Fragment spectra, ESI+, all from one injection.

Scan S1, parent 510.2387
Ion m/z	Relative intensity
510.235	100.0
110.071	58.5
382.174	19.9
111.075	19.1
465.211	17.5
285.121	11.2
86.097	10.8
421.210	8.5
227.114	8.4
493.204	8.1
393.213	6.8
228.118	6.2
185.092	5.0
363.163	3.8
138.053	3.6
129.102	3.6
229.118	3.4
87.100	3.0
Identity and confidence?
Small ions: 110.071 C5H8N3+, 86.097 C5H12N+. Possible markers: 110.071 (histidine immonium), 86.097 (leucine or isoleucine immonium). RT 97 s.

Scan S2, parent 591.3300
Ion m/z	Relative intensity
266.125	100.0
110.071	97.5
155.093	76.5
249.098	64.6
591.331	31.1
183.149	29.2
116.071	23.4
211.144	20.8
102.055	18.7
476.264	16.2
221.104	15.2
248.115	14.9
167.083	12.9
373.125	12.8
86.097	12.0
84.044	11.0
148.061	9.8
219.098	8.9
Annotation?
Small ions: 155.093 C6H11N4O+, 148.061 C5H10NO4+, 116.071 C5H10NO2+, 110.071 C5H8N3+, 102.055 C4H8NO2+, 86.097 C5H12N+, 84.044 C4H6NO+. Possible markers: 110.071 (histidine immonium). RT 97 s.

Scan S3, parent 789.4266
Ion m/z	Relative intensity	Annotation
314.171	100.0	C14H24N3O5+
110.071	96.2	C5H8N3+
155.093	56.7	C6H11N4O+
266.125	55.8
217.119	53.2	C9H17N2O4+
249.098	43.2
789.426	36.8	C36H57N10O10+ precursor
476.263	32.9
221.104	16.3	C10H13N4O2+
524.308	14.3
248.113	8.8	C10H18NO6+
86.097	7.7	C5H12N+
211.145	4.0
What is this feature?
Ion formula probably C36H57N10O10+. Estimated probability 0.68. RT 98 s.
Candidates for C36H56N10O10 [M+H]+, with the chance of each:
CC(C)CC(NC(=O)C1CCCN1C(=O)C(CCC(N)=O)NC(=O)C(N)Cc1cnc[nH]1)C(=O)N1CCCC1C(=O)N1CCCC1C(=O)NC(C(=O)O)C(C)O (in silico) (0.08)
CCC(C)C(NC(=O)C1CCCN1C(=O)C(CCC(N)=O)NC(=O)C(N)Cc1cnc[nH]1)C(=O)N1CCCC1C(=O)N1CCCC1C(=O)NC(C(=O)O)C(C)O (in silico) (0.03)
something else (0.89)

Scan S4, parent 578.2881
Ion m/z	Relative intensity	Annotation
229.155	100.0	C11H21N2O3+
120.048	47.4	C4H10NOS+
376.191	45.8	C16H30N3O5S+
350.139	25.7	C13H24N3O6S+
312.191	19.6	C15H26N3O4+
332.127	16.3	C13H22N3O5S+
185.092	15.6	C8H13N2O3+
358.181	13.9
268.129	13.6	C12H18N3O4+
181.098	11.5	C9H13N2O2+
148.043	11.0	C5H10NO2S+
203.103	10.1	C8H15N2O4+
155.082	9.7	C7H11N2O2+
267.134	9.6	C13H19N2O4+
129.102	9.0	C6H13N2O+
514.287	8.4	C23H40N5O8+ (CH4OS lost)
245.096	8.1
288.100	7.4
Annotation?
Ion C24H44N5O9S+, likely [M+H]+ of C24H43N5O9S; structure open. Estimated probability 0.83. RT 101 s.

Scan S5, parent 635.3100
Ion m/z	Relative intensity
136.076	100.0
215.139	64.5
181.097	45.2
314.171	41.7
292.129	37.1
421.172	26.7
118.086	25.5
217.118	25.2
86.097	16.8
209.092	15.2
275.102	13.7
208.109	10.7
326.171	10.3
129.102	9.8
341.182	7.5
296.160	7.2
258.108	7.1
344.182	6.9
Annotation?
Small ions: 136.076 C8H10NO+, 129.102 C6H13N2O+, 118.086 C5H12NO2+, 86.097 C5H12N+. Possible markers: 136.076 (tyrosine immonium), 86.097 (leucine or isoleucine immonium). RT 106 s.

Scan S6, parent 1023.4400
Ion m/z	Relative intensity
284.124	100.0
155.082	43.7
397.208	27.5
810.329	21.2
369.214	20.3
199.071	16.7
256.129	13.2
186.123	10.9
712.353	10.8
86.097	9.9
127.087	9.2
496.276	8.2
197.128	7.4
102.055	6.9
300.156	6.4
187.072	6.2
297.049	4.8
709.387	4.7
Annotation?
Small ions: 155.082 C7H11N2O2+, 127.087 C6H11N2O+, 102.055 C4H8NO2+, 86.097 C5H12N+. RT 124 s.

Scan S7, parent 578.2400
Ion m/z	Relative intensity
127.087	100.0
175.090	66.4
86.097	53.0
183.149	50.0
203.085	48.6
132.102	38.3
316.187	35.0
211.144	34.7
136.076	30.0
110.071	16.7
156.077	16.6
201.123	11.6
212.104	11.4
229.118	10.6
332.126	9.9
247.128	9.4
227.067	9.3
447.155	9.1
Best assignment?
Small ions: 156.077 C6H10N3O2+, 136.076 C8H10NO+, 132.102 C6H14NO2+, 127.087 C6H11N2O+, 110.071 C5H8N3+, 86.097 C5H12N+. Possible markers: 136.076 (tyrosine immonium), 110.071 (histidine immonium), 86.097 (leucine or isoleucine immonium). RT 124 s.

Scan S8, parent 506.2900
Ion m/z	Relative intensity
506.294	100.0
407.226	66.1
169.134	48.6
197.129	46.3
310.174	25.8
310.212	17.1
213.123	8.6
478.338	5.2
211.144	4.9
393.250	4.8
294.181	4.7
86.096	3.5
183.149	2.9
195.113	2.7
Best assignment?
Small ions: 169.134 C9H17N2O+, 86.096 C5H12N+. RT 132 s.

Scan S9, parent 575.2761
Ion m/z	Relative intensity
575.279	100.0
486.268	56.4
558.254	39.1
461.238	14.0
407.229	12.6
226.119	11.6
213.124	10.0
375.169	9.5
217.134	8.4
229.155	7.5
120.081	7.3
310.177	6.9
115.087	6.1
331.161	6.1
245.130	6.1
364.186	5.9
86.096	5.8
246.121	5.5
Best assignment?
Small ions: 120.081 C8H10N+, 115.087 C5H11N2O+, 86.096 C5H12N+. RT 132 s.

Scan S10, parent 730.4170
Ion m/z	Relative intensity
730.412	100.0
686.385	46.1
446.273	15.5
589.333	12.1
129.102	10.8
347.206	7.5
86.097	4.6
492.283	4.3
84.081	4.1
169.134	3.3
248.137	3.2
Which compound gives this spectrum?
Small ions: 169.134 C9H17N2O+, 129.102 C6H13N2O+, 86.097 C5H12N+, 84.081 C5H10N+. RT 136 s.

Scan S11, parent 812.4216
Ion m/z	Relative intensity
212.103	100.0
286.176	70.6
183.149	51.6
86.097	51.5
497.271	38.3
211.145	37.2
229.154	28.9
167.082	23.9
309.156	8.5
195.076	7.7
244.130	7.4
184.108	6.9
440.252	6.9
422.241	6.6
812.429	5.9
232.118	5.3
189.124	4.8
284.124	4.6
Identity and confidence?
Small ions: 167.082 C8H11N2O2+, 86.097 C5H12N+. Possible markers: 86.097 (leucine or isoleucine immonium). RT 143 s.

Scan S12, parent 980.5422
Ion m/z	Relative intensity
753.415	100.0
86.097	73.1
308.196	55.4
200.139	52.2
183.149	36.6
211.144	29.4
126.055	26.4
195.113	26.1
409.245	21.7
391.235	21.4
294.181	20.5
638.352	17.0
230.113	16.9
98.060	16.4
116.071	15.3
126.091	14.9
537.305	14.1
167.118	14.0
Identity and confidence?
Small ions: 167.118 C9H15N2O+, 126.091 C7H12NO+, 126.055 C6H8NO2+, 116.071 C5H10NO2+, 98.060 C5H8NO+, 86.097 C5H12N+. Possible markers: 86.097 (leucine or isoleucine immonium). RT 144 s.

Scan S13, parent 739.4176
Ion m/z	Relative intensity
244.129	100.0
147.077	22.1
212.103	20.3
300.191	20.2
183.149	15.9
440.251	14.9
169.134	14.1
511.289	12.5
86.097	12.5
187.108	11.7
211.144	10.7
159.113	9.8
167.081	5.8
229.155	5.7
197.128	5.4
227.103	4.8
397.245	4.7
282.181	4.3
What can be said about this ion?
Small ions: 169.134 C9H17N2O+, 159.113 C7H15N2O2+, 147.077 C5H11N2O3+, 86.097 C5H12N+. RT 145 s.

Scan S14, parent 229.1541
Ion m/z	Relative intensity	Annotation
229.155	100.0	C11H21N2O3+ precursor
86.097	29.4	C5H12N+
201.123	23.6	C9H17N2O3+ (C2H4 lost)
183.149	11.2	C10H19N2O+ (CH2O2 lost)
156.102	10.7	C8H14NO2+ (C3H7NO lost)
141.102	7.2	C7H13N2O+ (C4H8O2 lost)
88.039	5.9	C3H6NO2+
183.113	3.8	C9H15N2O2+ (C2H6O lost)
116.071	2.5	C5H10NO2+
132.102	2.5	C6H14NO2+ (C5H7NO lost)
184.097	1.4	C9H14NO3+ (C2H7N lost)
98.023	1.3	C4H4NO2+
133.061	1.3	C4H9N2O3+ (C7H12 lost)
What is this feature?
Ion C11H21N2O3+, likely [M+H]+ of C11H20N2O3; structure open. Estimated probability 0.71. RT 146 s.

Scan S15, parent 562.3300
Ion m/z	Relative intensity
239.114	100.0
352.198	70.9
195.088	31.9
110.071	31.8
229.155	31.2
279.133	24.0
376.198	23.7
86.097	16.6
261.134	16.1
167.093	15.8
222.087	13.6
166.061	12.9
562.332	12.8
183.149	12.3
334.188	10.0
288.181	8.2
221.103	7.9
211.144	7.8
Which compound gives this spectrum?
Small ions: 167.093 C7H11N4O+, 110.071 C5H8N3+, 86.097 C5H12N+. Possible markers: 110.071 (histidine immonium), 86.097 (leucine or isoleucine immonium). RT 146 s.

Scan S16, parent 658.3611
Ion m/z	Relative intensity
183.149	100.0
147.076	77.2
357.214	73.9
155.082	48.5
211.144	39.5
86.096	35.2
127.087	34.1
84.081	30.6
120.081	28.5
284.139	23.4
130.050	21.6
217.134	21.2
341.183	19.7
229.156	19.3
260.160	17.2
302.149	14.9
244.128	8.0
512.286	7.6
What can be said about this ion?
Small ions: 155.082 C7H11N2O2+, 147.076 C5H11N2O3+, 130.050 C5H8NO3+, 127.087 C6H11N2O+, 120.081 C8H10N+, 86.096 C5H12N+, 84.081 C5H10N+. Possible markers: 120.081 (phenylalanine immonium), 86.096 (leucine or isoleucine immonium), 84.081 (lysine or pipecolate immonium). RT 153 s.

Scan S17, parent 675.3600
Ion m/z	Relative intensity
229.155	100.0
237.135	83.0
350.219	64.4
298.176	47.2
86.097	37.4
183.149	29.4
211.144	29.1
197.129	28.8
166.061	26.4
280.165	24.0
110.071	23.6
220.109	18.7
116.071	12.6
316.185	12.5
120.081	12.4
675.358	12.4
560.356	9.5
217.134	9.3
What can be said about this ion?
Small ions: 120.081 C8H10N+, 116.071 C5H10NO2+, 110.071 C5H8N3+, 86.097 C5H12N+. Possible markers: 110.071 (histidine immonium), 86.097 (leucine or isoleucine immonium). RT 158 s.

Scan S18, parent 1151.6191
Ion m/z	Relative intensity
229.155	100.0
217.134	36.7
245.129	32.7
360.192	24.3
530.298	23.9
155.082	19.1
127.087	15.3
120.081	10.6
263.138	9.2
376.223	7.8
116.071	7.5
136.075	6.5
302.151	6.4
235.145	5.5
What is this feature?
Small ions: 155.082 C7H11N2O2+, 127.087 C6H11N2O+, 120.081 C8H10N+, 116.071 C5H10NO2+. RT 168 s.

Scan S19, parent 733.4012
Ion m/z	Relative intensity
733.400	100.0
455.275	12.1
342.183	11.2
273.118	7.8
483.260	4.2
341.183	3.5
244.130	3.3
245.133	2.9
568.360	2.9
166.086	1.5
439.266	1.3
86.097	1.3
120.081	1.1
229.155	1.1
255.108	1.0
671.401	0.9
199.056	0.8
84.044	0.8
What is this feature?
Small ions: 120.081 C8H10N+, 86.097 C5H12N+, 84.044 C4H6NO+. RT 171 s.

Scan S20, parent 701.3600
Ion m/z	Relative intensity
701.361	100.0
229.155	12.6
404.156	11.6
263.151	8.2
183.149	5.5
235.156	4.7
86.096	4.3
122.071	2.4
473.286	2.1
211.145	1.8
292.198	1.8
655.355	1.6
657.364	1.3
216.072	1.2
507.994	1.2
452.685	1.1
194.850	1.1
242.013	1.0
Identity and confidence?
Mass differences fit CH2O2 to 655.355. Small ions: 122.071 C6H8N3+, 86.096 C5H12N+. Possible markers: 86.096 (leucine or isoleucine immonium). Tentative formulas, best first: C39H47F2N6O4+ (score 0.27, explains 89%). RT 174 s.

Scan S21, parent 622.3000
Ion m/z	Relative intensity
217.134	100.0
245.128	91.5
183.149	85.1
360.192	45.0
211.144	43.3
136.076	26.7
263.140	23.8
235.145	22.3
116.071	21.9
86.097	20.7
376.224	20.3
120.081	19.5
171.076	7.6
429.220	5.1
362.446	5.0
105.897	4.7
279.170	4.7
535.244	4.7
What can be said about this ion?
Small ions: 171.076 C7H11N2O3+, 136.076 C8H10NO+, 120.081 C8H10N+, 116.071 C5H10NO2+, 86.097 C5H12N+. Possible markers: 136.076 (tyrosine immonium), 120.081 (phenylalanine immonium), 86.097 (leucine or isoleucine immonium). RT 178 s.

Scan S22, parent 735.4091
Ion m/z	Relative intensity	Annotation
217.134	100.0	C13H17N2O+
245.129	89.6	C14H17N2O2+
136.076	48.0	C8H10NO+
360.192	47.4	C19H26N3O4+
233.129	42.7	C13H17N2O2+
261.123	34.9	C14H17N2O3+
120.081	34.3	C8H10N+
116.071	34.2	C5H10NO2+
86.097	27.4	C5H12N+
185.165	26.1	C10H21N2O+
213.160	22.2	C11H21N2O2+
263.139	19.3	C14H19N2O3+
523.256	14.0	C28H35N4O6+
376.185	13.8
219.150	8.9	C13H19N2O+
247.145	7.1	C14H19N2O2+
408.194	7.0
211.145	4.8	C11H19N2O2+
What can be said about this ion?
Tentatively CC(C)CC(N)C(=O)NC(C(=O)NC(Cc1ccc(O)cc1)C(=O)N1CCCC1C(=O)NC(Cc1ccccc1)C(=O)N1CCCC1C(=O)O)C(C)C or a related isomer (C39H54N6O8, [M+H]+). Estimated probability 0.51. RT 179 s.
Candidates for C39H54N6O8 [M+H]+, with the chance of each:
CC(C)CC(N)C(=O)NC(C(=O)NC(Cc1ccc(O)cc1)C(=O)N1CCCC1C(=O)NC(Cc1ccccc1)C(=O)N1CCCC1C(=O)O)C(C)C (0.51)
something else (0.49)

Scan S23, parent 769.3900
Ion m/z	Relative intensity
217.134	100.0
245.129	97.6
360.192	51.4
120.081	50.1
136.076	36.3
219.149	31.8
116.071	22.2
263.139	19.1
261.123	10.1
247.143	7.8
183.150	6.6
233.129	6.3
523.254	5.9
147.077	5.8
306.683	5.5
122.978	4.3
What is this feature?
Small ions: 136.076 C8H10NO+, 120.081 C8H10N+, 116.071 C5H10NO2+. Possible markers: 136.076 (tyrosine immonium), 120.081 (phenylalanine immonium). RT 190 s.

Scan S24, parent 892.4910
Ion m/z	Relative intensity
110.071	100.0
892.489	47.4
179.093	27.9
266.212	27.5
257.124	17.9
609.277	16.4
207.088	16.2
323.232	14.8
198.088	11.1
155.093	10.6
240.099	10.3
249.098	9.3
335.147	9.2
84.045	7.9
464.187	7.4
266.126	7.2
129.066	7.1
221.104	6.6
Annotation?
Small ions: 155.093 C6H11N4O+, 129.066 C5H9N2O2+, 110.071 C5H8N3+, 84.045 C4H6NO+. Possible markers: 110.071 (histidine immonium). RT 230 s.

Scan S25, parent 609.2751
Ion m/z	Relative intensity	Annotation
609.275	100.0	C24H37N10O9+ precursor
110.071	94.7	C5H8N3+
179.093	41.7	C8H11N4O+
335.147	36.3	C14H19N6O4+
150.066	22.6	C7H8N3O+
307.151	21.7
207.088	21.4	C9H11N4O2+
592.248	20.4	C24H34N9O9+ (NH3 lost)
257.125	19.7	C10H17N4O4+
481.218	16.9
240.098	13.6	C10H14N3O4+
463.206	12.6
122.072	12.5	C6H8N3+
221.103	12.2
198.087	11.8	C8H12N3O3+
352.175	9.5
564.249	9.4
591.264	8.6	C24H35N10O8+ (H2O lost)
Which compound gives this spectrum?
Ion C24H37N10O9+, likely [M+H]+ of C24H36N10O9; structure open. Estimated probability 0.79. RT 231 s.

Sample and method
Species: Bacillus subtilis
MS platform: Q Exactive
Run details: medium: LB
Project: Bacilus subtilis fungus interaction II
